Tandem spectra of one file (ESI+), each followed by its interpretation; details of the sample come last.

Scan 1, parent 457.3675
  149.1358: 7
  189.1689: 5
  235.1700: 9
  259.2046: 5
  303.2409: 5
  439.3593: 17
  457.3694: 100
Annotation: C30H49O3+; most likely C30H48O3 as [M+H]+. No structure assigned. Class: Prenol lipids. RT = 441 s.
Annotated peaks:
- 235.1700 = C15H23O2+
- 439.3593 = C30H47O2+ (H2O lost)
- 457.3694 = C30H49O3+ (precursor)
Chance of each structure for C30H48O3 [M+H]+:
- Oleanolic acid, CC1(C)CCC2(C(=O)O)CCC3(C)C(=CCC4C5(C)CCC(O)C(C)(C)C5CCC43C)C2C1 (0.38)
- Masticadienolic acid, CC(=CCCC(C)C1CCC2(C)C3=CCC4C(C)(C)C(O)CCC4(C)C3CCC12C)C(=O)O (0.07)
- 7-Oxodihydrokarounidiol, CC1(CO)CCC2(C)CCC3(C)C4=C(CCC3(C)C2C1)C1(C)CCC(O)C(C)(C)C1CC4=O (0.04)
- CC12C=C3CC(=O)C4C(C)(C)C(O)CCC4(C)C3CCC1C1(C)CCC(O)C(C)(C)C1CC2 (0.03)
- none of these (0.48)

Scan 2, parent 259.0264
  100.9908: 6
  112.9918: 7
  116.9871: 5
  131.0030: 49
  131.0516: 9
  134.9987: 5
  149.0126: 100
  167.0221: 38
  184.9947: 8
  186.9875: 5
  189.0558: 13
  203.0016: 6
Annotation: Reads as metal adduct ion. RT = 441 s

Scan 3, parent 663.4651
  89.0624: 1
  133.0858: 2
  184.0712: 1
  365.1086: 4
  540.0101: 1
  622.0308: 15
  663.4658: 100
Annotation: Ion formula probably C33H68NaO11+. This ion alone may not settle the call. RT = 485 s

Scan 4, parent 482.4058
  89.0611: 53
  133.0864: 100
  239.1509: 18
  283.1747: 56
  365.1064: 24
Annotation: C25H56NO7+; most likely C25H52O7 as [M+NH4]+. No structure assigned. Class: Organooxygen compounds. This scan alone may not settle the call. RT = 491 s.
Annotated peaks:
- 239.1509 = C10H23O6+
Chance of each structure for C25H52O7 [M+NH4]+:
- CCCCCCCCCCCCCOCCOCCOCCOCCOCCOCCO (0.22)
- CCCCCCCCCCCC(C)OCCOCCOCCOCCOCCOCCO (in silico) (0.06)
- none of these (0.72)

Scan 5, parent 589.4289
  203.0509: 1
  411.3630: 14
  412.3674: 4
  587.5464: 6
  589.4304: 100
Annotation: [M+Na]+ of C30H62O9; a weak lead is CCCCCCCCCCCCCCOCCOCCOCCOCCOCCOCCOCCOCCO or something close to it. This ion alone may not settle the call. RT = 510 s

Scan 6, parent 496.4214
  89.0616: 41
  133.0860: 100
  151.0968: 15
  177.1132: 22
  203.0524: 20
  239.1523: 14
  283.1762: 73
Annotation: C26H58NO7+; most likely C26H54O7 as [M+NH4]+. No structure assigned. Class: Organooxygen compounds. RT = 512 s.
Annotated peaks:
- 151.0968 = C6H15O4+
- 239.1523 = C10H23O6+
- 283.1762 = C12H27O7+
Chance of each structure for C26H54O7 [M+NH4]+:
- 3,6,9,12,15,18-Hexaoxadotriacontan-1-ol, CCCCCCCCCCCCCCOCCOCCOCCOCCOCCOCCO (0.30)
- CCCCCCCCCCCCC(C)OCCOCCOCCOCCOCCOCCO (in silico) (0.07)
- none of these (0.63)

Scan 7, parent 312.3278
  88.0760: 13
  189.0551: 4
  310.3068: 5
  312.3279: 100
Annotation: C20H42NO+; most likely C20H41NO as [M+H]+. No structure assigned. RT = 565 s.
Annotated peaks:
- 88.0760 = C4H10NO+
- 312.3279 = C20H42NO+ (precursor)
Chance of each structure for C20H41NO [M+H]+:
- 4-hexadecylmorpholine, CCCCCCCCCCCCCCCCN1CCOCC1 (0.12)
- none of these (0.88)

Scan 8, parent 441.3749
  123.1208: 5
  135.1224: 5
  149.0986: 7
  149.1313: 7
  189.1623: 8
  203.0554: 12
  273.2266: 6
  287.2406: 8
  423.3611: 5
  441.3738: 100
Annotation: Ion formula probably C30H49O2+. RT = 568 s

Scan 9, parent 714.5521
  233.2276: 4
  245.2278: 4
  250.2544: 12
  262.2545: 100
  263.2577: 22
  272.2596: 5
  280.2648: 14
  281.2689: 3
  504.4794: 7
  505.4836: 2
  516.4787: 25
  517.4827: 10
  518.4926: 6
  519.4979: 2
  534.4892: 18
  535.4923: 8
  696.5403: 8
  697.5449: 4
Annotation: Tentatively the lipid HexCer 34:2;O3 (C40H75NO9, [M+H]+). RT = 596 s.
Annotated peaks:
- 233.2276 = C17H29+
- 245.2278 = C18H29+
- 250.2544 = C17H32N+
- 262.2545 = C18H32N+
- 272.2596 = C16H34NO2+
- 280.2648 = C18H34NO+
- 504.4794 = C33H62NO2+
- 534.4892 = C34H64NO3+ (C6H12O6 lost)

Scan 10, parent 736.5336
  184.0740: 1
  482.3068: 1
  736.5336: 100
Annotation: Ion formula probably C42H75NO7P+. This scan alone may not settle the call. RT = 598 s.
Annotated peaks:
- 184.0740 = C5H15NO4P+
- 482.3068 = C26H45NO5P+
- 736.5336 = C42H75NO7P+ (precursor)

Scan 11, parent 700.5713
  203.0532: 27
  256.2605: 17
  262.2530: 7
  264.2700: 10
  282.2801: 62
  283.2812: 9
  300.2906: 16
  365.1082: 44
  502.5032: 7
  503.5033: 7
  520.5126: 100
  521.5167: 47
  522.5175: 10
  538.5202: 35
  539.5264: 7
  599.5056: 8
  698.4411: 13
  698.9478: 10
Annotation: Tentatively the lipid HexCer 34:1;O2 (C40H77NO8, [M+H]+). RT = 621 s.
Annotated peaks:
- 262.2530 = C18H32N+
- 264.2700 = C18H34N+
- 282.2801 = C18H36NO+
- 300.2906 = C18H38NO2+
- 502.5032 = C34H64NO+ (C6H14O7 lost)
- 520.5126 = C34H66NO2+ (C6H12O6 lost)
- 538.5202 = C34H68NO3+ (C6H10O5 lost)
- 599.5056 = C39H67O4+ (CH11NO4 lost)

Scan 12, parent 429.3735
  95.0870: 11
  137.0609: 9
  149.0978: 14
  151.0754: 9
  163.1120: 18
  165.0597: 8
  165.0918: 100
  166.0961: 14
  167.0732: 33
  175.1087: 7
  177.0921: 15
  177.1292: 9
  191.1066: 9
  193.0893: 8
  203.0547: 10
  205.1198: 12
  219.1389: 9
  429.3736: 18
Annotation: Ion formula probably C29H49O2+. RT = 642 s.
Annotated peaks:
- 95.0870 = C7H11+
- 137.0609 = C8H9O2+
- 149.0978 = C10H13O+
- 151.0754 = C9H11O2+
- 163.1120 = C11H15O+
- 165.0918 = C10H13O2+
- 177.0921 = C11H13O2+
- 177.1292 = C12H17O+
- 191.1066 = C12H15O2+
- 219.1389 = C14H19O2+
- 429.3736 = C29H49O2+ (precursor)
Chance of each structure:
- Cc1c(C)c2c(c(C)c1O)C=CC(C)(CCCC(C)CCCC(C)CCCC(C)C)O2 as [M+H]+ (0.30)
- Tocopherylquinone, CC1=C(C)C(=O)C(CCC(C)(O)CCCC(C)CCCC(C)CCCC(C)C)=C(C)C1=O as [M+H-H2O]+ (0.07)
- none of these (0.63)

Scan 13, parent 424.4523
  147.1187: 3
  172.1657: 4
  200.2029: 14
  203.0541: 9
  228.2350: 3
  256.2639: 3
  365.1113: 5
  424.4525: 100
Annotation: The ion is C28H58NO+. This scan alone may not settle the call. RT = 686 s

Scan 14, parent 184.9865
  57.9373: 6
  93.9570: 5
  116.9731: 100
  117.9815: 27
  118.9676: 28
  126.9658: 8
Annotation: Reads as inorganic or metal-containing ion. RT = 690 s

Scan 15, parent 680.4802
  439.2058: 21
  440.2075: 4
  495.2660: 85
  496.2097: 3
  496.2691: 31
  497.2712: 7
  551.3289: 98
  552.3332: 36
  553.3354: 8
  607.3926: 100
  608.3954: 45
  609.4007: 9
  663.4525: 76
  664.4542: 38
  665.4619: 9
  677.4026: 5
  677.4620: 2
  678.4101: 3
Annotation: Ion formula probably C42H67NO4P+. Class: Organic phosphoric acids and derivatives. RT = 708 s.
Annotated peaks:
- 439.2058 = C26H32O4P+
- 495.2660 = C30H40O4P+ (C12H27N lost)
- 551.3289 = C34H48O4P+ (C8H19N lost)
- 607.3926 = C38H56O4P+ (C4H11N lost)

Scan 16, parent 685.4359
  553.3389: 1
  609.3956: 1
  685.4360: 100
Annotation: The ion is C42H63NaO4P+. This ion alone may not settle the call. RT = 709 s

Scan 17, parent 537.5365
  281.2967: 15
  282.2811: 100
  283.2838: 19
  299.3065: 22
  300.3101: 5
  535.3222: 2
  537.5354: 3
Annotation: [M+H]+ of C34H68N2O2; a weak lead is N-[2-(hexadecanoylamino)ethyl]hexadecanamide, CCCCCCCCCCCCCCCC(=O)NCCNC(=O)CCCCCCCCCCCCCCC or something close to it. Class: Fatty Acyls. RT = 719 s.
Annotated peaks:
- 281.2967 = C18H37N2+
- 282.2811 = C18H36NO+
- 299.3065 = C18H39N2O+
- 537.5354 = C34H69N2O2+ (precursor)
Chance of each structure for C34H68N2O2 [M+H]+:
- N-[2-(hexadecanoylamino)ethyl]hexadecanamide, CCCCCCCCCCCCCCCC(=O)NCCNC(=O)CCCCCCCCCCCCCCC (0.68)
- none of these (0.32)

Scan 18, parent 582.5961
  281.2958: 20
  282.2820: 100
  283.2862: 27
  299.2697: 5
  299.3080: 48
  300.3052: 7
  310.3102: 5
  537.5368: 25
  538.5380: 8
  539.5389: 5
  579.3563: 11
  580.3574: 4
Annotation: [M+NH4]+ of C36H72N2O2; probably N-[2-(hexadecanoylamino)ethyl]octadecanamide, CCCCCCCCCCCCCCCCCC(=O)NCCNC(=O)CCCCCCCCCCCCCCC or a near isomer. RT = 719 s.
Annotated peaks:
- 281.2958 = C18H37N2+
- 282.2820 = C18H36NO+
- 299.2697 = C17H35N2O2+
- 299.3080 = C18H39N2O+
- 310.3102 = C20H40NO+
- 537.5368 = C34H69N2O2+ (C2H7N lost)
Chance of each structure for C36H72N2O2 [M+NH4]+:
- N-[2-(hexadecanoylamino)ethyl]octadecanamide, CCCCCCCCCCCCCCCCCC(=O)NCCNC(=O)CCCCCCCCCCCCCCC (0.71)
- none of these (0.29)

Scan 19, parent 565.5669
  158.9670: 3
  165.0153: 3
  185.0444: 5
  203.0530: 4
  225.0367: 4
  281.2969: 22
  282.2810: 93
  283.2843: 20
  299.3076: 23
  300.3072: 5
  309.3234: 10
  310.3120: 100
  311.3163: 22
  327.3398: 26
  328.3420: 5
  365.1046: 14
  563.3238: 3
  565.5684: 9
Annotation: [M+H]+ of C36H72N2O2; a weak lead is N-[2-(hexadecanoylamino)ethyl]octadecanamide, CCCCCCCCCCCCCCCCCC(=O)NCCNC(=O)CCCCCCCCCCCCCCC or something close to it. Class: Fatty Acyls. RT = 786 s.
Annotated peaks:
- 281.2969 = C18H37N2+
- 282.2810 = C18H36NO+
- 299.3076 = C18H39N2O+
- 310.3120 = C20H40NO+
- 327.3398 = C20H43N2O+
- 565.5684 = C36H73N2O2+ (precursor)
Chance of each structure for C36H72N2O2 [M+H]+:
- N-[2-(hexadecanoylamino)ethyl]octadecanamide, CCCCCCCCCCCCCCCCCC(=O)NCCNC(=O)CCCCCCCCCCCCCCC (0.63)
- none of these (0.37)

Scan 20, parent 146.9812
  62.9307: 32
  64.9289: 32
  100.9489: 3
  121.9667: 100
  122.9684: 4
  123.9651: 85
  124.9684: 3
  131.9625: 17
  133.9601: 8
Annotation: Reads as inorganic or metal-containing ion. RT = 788 s

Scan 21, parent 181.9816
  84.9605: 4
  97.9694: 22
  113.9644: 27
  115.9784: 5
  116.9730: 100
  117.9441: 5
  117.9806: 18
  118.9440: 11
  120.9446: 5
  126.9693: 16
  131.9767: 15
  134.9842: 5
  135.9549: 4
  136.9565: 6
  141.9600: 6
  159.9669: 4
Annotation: Reads as inorganic or metal-containing ion. RT = 794 s

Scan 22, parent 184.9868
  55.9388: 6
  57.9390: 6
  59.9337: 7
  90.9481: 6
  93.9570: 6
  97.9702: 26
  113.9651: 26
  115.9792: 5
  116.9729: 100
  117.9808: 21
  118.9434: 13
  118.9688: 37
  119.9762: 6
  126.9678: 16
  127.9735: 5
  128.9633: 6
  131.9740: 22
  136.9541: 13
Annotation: Reads as inorganic or metal-containing ion. RT = 795 s

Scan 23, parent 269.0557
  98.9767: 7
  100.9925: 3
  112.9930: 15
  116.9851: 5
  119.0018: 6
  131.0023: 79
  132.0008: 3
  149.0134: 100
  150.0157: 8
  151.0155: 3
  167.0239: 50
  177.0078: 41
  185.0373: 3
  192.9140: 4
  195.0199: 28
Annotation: Reads as metal adduct ion. RT = 802 s

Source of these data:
Source given for the study: food metagenome
Acquired on: maXis
This injection: setting: solid material, frozen; extract: ethanol-water (19:1); material: Marmalade_all_flavors; method: C18 reverse phase UHPLC, ESI positive, Bruker maXis impact HD; food category: food_source_plant
Study: GFOP - Food - Beverage - Data set 1
Tags: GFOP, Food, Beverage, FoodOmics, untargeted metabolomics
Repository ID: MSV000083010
